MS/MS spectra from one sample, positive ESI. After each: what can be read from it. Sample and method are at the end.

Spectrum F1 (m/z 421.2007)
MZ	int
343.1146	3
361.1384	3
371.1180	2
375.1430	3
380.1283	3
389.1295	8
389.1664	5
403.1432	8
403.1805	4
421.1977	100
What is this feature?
Ion formula probably C17H34NaO10+. This ion alone may not settle the call. Eluted at 3.5 min.

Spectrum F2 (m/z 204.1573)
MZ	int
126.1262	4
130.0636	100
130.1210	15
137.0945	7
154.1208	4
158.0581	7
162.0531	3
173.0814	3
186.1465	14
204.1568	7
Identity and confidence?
Ion formula probably C10H22NO3+. Eluted at 3.5 min.

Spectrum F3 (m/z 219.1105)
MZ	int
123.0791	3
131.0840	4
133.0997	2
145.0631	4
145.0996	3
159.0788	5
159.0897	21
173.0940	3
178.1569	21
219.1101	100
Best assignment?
C12H15N2O2+; most likely C12H14N2O2 as [M+H]+. No structure assigned. Eluted at 3.6 min.
Peak assignments: m/z 219.1101 precursor | m/z 159.0897 C10H11N2+ loss of C2H4O2 | m/z 159.0788 C11H11O+ loss of CH4N2O | m/z 145.0996 C11H13+ loss of CH2N2O2 | m/z 145.0631 C10H9O+ loss of C2H6N2O | m/z 133.0997 C10H13+ loss of C2H2N2O2 | m/z 131.0840 C10H11+ loss of C2H4N2O2 | m/z 123.0791 C8H11O+ loss of C4H4N2O

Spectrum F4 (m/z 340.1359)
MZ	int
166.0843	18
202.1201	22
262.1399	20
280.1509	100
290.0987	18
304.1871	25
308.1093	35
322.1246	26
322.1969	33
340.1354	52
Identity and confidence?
C16H22NO7+; most likely C16H21NO7 as [M+H]+. No structure assigned. Eluted at 3.6 min.
Peak assignments: m/z 340.1354 precursor | m/z 322.1246 C16H20NO6+ loss of H2O | m/z 308.1093 C15H18NO6+ loss of CH4O | m/z 290.0987 C15H16NO5+ loss of CH6O2 | m/z 262.1399 C15H20NO3+ loss of CH2O4 | m/z 202.1201 C13H16NO+ loss of C3H6O6 | m/z 166.0843 C9H12NO2+ loss of C7H10O5

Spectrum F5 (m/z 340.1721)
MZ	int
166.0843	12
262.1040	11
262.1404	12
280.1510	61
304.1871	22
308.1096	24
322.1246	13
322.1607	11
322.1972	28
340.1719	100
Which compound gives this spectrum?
C17H26NO6+; most likely C17H25NO6 as [M+H]+. No structure assigned. Eluted at 3.6 min.
Peak assignments: m/z 340.1719 precursor | m/z 322.1607 C17H24NO5+ loss of H2O | m/z 280.1510 C15H22NO4+ loss of C2H4O2 | m/z 262.1404 C15H20NO3+ loss of C2H6O3 | m/z 262.1040 C14H16NO4+ loss of C3H10O2 | m/z 166.0843 C9H12NO2+ loss of C8H14O4

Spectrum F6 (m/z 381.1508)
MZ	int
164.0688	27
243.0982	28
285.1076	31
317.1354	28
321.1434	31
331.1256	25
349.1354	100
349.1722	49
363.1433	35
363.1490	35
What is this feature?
Likely metal adduct ion. Eluted at 3.6 min.

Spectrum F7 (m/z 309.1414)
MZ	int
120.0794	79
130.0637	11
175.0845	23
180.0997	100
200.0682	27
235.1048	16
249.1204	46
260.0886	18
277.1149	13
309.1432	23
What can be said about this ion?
[M+H]+ of C15H20N2O5; a weak lead is COC(=O)CC(N)C(=O)NC(Cc1ccccc1)C(=O)OC or something close to it. Eluted at 3.7 min.
Structure candidates for C15H20N2O5 [M+H]+, most likely first: COC(=O)CC(N)C(=O)NC(Cc1ccccc1)C(=O)OC: 0.52 | other: 0.48
Peak assignments: m/z 309.1432 precursor | m/z 277.1149 C14H17N2O4+ loss of CH4O | m/z 260.0886 C14H14NO4+ loss of CH7NO | m/z 249.1204 C13H17N2O3+ loss of C2H4O2 | m/z 235.1048 C12H15N2O3+ loss of C3H6O2 | m/z 200.0682 C12H10NO2+ loss of C3H11NO3 | m/z 180.0997 C10H14NO2+ loss of C5H7NO3 | m/z 175.0845 C10H11N2O+ loss of C5H10O4 | m/z 130.0637 C9H8N+ loss of C6H13NO5 | m/z 120.0794 C8H10N+ loss of C7H11NO5

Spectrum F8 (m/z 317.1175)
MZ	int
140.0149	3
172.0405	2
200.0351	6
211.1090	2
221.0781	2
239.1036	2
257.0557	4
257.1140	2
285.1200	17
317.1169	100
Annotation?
Reads as calcium adduct ion (CaC12H25N2O3S+). Eluted at 3.7 min.

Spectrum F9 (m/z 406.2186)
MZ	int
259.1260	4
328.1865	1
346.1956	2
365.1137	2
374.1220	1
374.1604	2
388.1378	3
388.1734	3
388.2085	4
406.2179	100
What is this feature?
Ion formula probably C22H32NO6+. Eluted at 3.7 min.

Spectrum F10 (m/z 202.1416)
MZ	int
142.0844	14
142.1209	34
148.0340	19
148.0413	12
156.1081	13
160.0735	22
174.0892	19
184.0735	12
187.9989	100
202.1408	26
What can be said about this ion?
Ion formula probably C10H20NO3+. Eluted at 3.7 min.

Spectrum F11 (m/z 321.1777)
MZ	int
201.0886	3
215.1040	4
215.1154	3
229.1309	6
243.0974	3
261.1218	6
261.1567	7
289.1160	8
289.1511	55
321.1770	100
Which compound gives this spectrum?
Mass differences fit CH4O to 289.1511, C2H4O2 to 261.1567. Candidate ion formulas, none certain: C17H25N2O4+ (score 0.85, explains 75%). The first would be C17H24N2O4 as [M+H]+. If C17H25N2O4+: assigned ions: 289.1511 C16H21N2O3+, 261.1567 C15H21N2O2+, 229.1309 C14H17N2O+, 215.1154 C13H15N2O+, 215.1040 C14H15O2+, 201.0886 C13H13O2+. Eluted at 3.7 min.

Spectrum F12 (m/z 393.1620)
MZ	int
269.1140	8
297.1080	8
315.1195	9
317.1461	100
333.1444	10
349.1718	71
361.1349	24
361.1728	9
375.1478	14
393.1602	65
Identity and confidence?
C19H25N2O7+; most likely C19H24N2O7 as [M+H]+. No structure assigned. Eluted at 3.8 min.
Peak assignments: m/z 393.1602 precursor | m/z 361.1349 C18H21N2O6+ loss of CH4O | m/z 349.1718 C18H25N2O5+ loss of CO2 | m/z 317.1461 C17H21N2O4+ loss of C2H4O3 | m/z 315.1195 C18H19O5+ loss of CH6N2O2 | m/z 297.1080 C18H17O4+ loss of CH8N2O3 | m/z 269.1140 C17H17O3+ loss of C2H8N2O4

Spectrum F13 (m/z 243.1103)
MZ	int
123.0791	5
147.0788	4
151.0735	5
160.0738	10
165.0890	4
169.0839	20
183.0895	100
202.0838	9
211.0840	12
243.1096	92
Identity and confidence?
C14H15N2O2+; most likely C14H14N2O2 as [M+H]+. No structure assigned. Eluted at 3.8 min.
Structure candidates for C14H14N2O2 [M+H]+, most likely first: COC(=O)C1Cc2c([nH]c3ccccc23)C(C)=N1: 0.38 | COC(=O)C1CN=C(C)c2[nH]c3ccccc3c21: 0.05 | COC(=O)C1Cc2[nH]c3ccccc3c2C(C)=N1: 0.03 | other: 0.54
Peak assignments: m/z 243.1096 precursor | m/z 211.0840 C13H11N2O+ loss of CH4O | m/z 202.0838 C12H12NO2+ loss of C2H3N | m/z 183.0895 C12H11N2+ loss of C2H4O2 | m/z 165.0890 C10H13O2+ loss of C4H2N2 | m/z 160.0738 C10H10NO+ loss of C4H5NO | m/z 151.0735 C9H11O2+ loss of C5H4N2 | m/z 123.0791 C8H11O+ loss of C6H4N2O

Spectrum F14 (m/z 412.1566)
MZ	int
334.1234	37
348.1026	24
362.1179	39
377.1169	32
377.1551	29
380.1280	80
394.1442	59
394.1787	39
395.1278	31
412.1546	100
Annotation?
Ion formula C19H26NO9+; adduct and structure open. Eluted at 3.8 min.

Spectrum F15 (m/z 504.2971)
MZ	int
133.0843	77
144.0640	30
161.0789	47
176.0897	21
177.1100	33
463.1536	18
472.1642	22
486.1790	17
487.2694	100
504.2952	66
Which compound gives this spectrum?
Mass differences fit NH3 to 487.2694. Fragments with one fitting formula: 161.0789 C7H13O4+, 144.0640 C6H10NO3+, 133.0843 C6H13O3+. Eluted at 3.9 min.

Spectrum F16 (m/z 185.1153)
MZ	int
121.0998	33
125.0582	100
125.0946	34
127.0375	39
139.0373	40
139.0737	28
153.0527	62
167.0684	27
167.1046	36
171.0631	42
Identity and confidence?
C10H17O3+; most likely C10H16O3 as [M+H]+. No structure assigned. Eluted at 3.9 min.
Peak assignments: m/z 167.1046 C10H15O2+ loss of H2O | m/z 139.0737 C8H11O2+ loss of C2H6O | m/z 127.0375 C6H7O3+ loss of C4H10 | m/z 125.0946 C8H13O+ loss of C2H4O2 | m/z 125.0582 C7H9O2+ loss of C3H8O | m/z 121.0998 C9H13+ loss of CH2O2 + H2O

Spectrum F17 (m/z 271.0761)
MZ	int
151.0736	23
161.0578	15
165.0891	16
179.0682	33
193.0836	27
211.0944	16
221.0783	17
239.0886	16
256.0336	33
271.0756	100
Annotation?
Reads as calcium adduct ion (CaC10H19N2O2S+). Eluted at 4.0 min.

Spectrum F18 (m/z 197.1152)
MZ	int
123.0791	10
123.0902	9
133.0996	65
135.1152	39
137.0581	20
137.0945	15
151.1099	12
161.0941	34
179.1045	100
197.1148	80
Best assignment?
[M+H]+ of C11H16O3; best candidate, uncertain: Loliolide, CC1(C)CC(O)CC2(C)OC(=O)C=C12. Eluted at 4.0 min.
Structure candidates for C11H16O3 [M+H]+, most likely first: Loliolide, CC1(C)CC(O)CC2(C)OC(=O)C=C12: 0.58 | 1-hydroxy-8-methyl-4-oxatricyclo[4.3.1.13,8]undecan-5-one, CC12CC3CC(O)(CC(C1)C(=O)O3)C2: 0.05 | 4-hydroxy-4,8,8-trimethyl-9-oxabicyclo[4.2.1]non-1-en-3-one, CC1(C)CC2CC(C)(O)C(=O)C=C1O2: 0.03 | other: 0.34
Peak assignments: m/z 197.1148 precursor | m/z 179.1045 C11H15O2+ loss of H2O | m/z 161.0941 C11H13O+ loss of 2 H2O | m/z 151.1099 C10H15O+ loss of CH2O2 | m/z 137.0945 C9H13O+ loss of C2H4O2 | m/z 137.0581 C8H9O2+ loss of C3H8O | m/z 135.1152 C10H15+ loss of CH2O3 | m/z 133.0996 C10H13+ loss of CH2O2 + H2O | m/z 123.0791 C8H11O+ loss of C3H6O2

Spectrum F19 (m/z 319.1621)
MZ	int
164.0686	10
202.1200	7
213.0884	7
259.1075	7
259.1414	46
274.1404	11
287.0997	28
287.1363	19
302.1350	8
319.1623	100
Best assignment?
Mass differences fit NH3 to 302.1350, CH4O to 287.1363, CH3NO to 274.1404, C2H4O2 to 259.1414. Eluted at 4.1 min.

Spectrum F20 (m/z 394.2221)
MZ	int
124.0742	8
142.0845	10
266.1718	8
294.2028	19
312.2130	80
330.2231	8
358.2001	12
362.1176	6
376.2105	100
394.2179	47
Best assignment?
Mass differences fit H2O to 376.2105, 2 H2O to 358.2001. Candidate ion formulas, none certain: C18H36NO6S+ (score 0.89, explains 74%). The first would be C18H35NO6S as [M+H]+. If C18H36NO6S+: assigned ions: 376.2105 C18H34NO5S+, 358.2001 C18H32NO4S+, 330.2231 C17H32NO5+, 312.2130 C17H30NO4+, 294.2028 C17H28NO3+, 266.1718 C15H24NO3+, 142.0845 C7H12NO2+, 124.0742 C7H10NO+. Eluted at 4.2 min.

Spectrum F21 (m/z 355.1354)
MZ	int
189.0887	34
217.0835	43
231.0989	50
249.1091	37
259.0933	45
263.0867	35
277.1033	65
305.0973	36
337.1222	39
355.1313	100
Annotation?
Candidate ion formulas, none certain: C17H23O8+ (score 0.87, explains 70%). The first would be C17H22O8 as [M+H]+. If C17H23O8+: assigned ions: 277.1033 C15H17O5+, 259.0933 C15H15O4+, 249.1091 C14H17O4+, 231.0989 C14H15O3+, 217.0835 C13H13O3+, 189.0887 C12H13O2+. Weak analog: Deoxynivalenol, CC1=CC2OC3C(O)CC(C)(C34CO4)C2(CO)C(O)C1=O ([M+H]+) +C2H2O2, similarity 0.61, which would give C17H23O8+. Eluted at 4.2 min.

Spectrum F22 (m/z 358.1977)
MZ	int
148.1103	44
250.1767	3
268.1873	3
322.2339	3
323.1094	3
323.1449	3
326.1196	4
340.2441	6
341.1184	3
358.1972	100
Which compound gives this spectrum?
Ion formula probably C21H28NO4+. Eluted at 4.3 min.
Peak assignments: m/z 358.1972 precursor | m/z 250.1767 C15H24NO2+ loss of C6H4O2 | m/z 148.1103 C10H14N+

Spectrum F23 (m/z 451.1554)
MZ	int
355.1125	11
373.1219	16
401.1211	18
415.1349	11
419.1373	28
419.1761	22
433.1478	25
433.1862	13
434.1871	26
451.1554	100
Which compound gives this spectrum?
Ion formula probably C22H27O10+. This ion alone may not settle the call. Eluted at 4.3 min.

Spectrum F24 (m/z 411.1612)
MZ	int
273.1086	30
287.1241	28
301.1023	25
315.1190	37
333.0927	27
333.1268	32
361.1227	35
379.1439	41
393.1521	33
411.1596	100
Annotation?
C20H27O9+; most likely C20H26O9 as [M+H]+. No structure assigned. Eluted at 4.3 min.
Peak assignments: m/z 411.1596 precursor | m/z 333.0927 C17H17O7+ loss of C3H10O2 | m/z 315.1190 C18H19O5+ loss of C2H8O4 | m/z 287.1241 C17H19O4+ loss of C3H8O5 | m/z 273.1086 C16H17O4+ loss of C4H10O5

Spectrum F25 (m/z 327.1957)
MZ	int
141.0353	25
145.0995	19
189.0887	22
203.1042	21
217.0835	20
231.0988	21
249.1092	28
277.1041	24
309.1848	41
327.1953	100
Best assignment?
Ion formula probably C18H31O3S+. This scan alone may not settle the call. Eluted at 4.4 min.
Peak assignments: m/z 327.1953 precursor | m/z 309.1848 C18H29O2S+ loss of H2O | m/z 145.0995 C11H13+ loss of C7H18O3S | m/z 141.0353 C7H9OS+ loss of C11H22O2

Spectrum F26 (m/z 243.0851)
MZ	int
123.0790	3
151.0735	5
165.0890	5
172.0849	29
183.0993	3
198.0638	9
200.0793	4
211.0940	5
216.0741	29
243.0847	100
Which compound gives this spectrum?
Likely lumichrome, Cc1cc2nc3[nH]c(=O)[nH]c(=O)c3nc2cc1C or a close isomer (C12H10N4O2, [M+H]+). Eluted at 4.4 min.
Peak assignments: m/z 243.0847 precursor | m/z 216.0741 C11H10N3O2+ loss of HCN | m/z 200.0793 C11H10N3O+ loss of HNCO | m/z 198.0638 C11H8N3O+ loss of CH3NO | m/z 172.0849 C10H10N3+ loss of C2HNO2

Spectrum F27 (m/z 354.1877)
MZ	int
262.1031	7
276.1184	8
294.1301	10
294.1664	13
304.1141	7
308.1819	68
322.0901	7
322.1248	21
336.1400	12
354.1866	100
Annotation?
C18H28NO6+; most likely C18H27NO6 as [M+H]+. No structure assigned. Eluted at 4.4 min.
Peak assignments: m/z 354.1866 precursor | m/z 308.1819 C17H26NO4+ loss of CH2O2 | m/z 294.1664 C16H24NO4+ loss of C2H4O2 | m/z 294.1301 C15H20NO5+ loss of C3H8O

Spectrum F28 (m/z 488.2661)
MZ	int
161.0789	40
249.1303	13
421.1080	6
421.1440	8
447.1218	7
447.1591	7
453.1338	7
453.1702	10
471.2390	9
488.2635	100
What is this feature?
Mass differences fit NH3 to 471.2390. Fragments with one fitting formula: 161.0789 C7H13O4+. Candidate ion formulas, none certain: C20H42NO12+ (score 0.20, explains 29%). Eluted at 4.5 min.

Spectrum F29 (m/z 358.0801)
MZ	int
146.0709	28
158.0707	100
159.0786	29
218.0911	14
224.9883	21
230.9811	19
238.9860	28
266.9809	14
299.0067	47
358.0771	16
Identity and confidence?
Reads as calcium adduct ion (CaC10H24NO8S+). Eluted at 4.5 min.

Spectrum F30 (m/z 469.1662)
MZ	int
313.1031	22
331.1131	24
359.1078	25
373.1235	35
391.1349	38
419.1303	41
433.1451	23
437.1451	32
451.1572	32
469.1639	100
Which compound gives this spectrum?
Ion formula probably C22H29O11+. Eluted at 4.6 min.

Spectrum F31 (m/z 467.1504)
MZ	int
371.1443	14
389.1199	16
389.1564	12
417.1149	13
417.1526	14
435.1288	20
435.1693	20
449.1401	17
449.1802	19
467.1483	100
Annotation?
C22H27O11+; most likely C22H26O11 as [M+H]+. No structure assigned. Eluted at 4.6 min.

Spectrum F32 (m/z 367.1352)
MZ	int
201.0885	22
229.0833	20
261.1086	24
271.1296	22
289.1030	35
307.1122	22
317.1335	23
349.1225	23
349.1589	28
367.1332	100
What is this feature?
C18H23O8+; most likely C18H22O8 as [M+H]+. No structure assigned. Eluted at 4.6 min.
Peak assignments: m/z 367.1332 precursor | m/z 289.1030 C16H17O5+ loss of C2H6O3 | m/z 271.1296 C17H19O3+ loss of CH4O5 | m/z 261.1086 C15H17O4+ loss of C3H6O4 | m/z 229.0833 C14H13O3+ loss of C4H10O5 | m/z 201.0885 C13H13O2+ loss of C5H10O6

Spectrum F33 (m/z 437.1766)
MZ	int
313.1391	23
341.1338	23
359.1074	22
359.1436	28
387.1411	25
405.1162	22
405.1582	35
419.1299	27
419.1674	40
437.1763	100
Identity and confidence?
C22H29O9+; most likely C22H28O9 as [M+H]+. No structure assigned. Eluted at 4.7 min.
Peak assignments: m/z 437.1763 precursor | m/z 359.1436 C20H23O6+ loss of C2H6O3 | m/z 359.1074 C19H19O7+ loss of C3H10O2 | m/z 341.1338 C20H21O5+ loss of C2H8O4 | m/z 313.1391 C19H21O4+ loss of C3H8O5

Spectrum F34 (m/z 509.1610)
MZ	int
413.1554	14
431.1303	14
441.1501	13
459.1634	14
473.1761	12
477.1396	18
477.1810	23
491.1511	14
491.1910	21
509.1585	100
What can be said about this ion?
No confident match or formula. Eluted at 4.7 min.

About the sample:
MS platform: Orbitrap Fusion
Preparation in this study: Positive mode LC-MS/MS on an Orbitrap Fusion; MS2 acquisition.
Run details: method: positive mode, MS2, Orbitrap Fusion
Data set: DOM Interlab-LCMS 2021 - lab20
Accession: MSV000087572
